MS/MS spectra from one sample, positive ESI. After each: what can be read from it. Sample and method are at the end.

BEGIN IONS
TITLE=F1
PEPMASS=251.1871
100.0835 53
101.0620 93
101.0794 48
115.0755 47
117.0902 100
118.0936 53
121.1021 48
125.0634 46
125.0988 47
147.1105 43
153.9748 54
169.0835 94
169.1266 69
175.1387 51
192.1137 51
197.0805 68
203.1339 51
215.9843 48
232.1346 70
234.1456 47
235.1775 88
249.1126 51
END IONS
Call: Neutral losses: C3H9N to 192.1137. No confident formula. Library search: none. Eluted at 4.7 min.

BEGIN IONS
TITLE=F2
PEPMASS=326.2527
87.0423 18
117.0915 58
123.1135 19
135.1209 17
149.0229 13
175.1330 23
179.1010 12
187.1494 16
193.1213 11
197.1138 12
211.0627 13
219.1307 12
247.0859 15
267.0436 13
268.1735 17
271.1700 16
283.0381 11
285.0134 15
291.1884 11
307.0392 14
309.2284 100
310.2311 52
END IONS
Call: Best ion formula, uncertain: C15H36NO6+. This spectrum alone may not be enough to confirm it. Some main peaks are unassigned, so the spectrum may be mixed. Eluted at 4.7 min.

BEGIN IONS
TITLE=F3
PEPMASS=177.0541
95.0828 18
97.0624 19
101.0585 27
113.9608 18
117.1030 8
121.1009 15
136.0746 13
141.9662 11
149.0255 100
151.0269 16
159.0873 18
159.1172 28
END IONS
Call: Best ion formula, uncertain: C10H9O3+. This spectrum alone may not be enough to confirm it. Some main peaks are unassigned, so the spectrum may be mixed. Eluted at 4.8 min.

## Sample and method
Instrument: maXis
Run type: blank
Dataset: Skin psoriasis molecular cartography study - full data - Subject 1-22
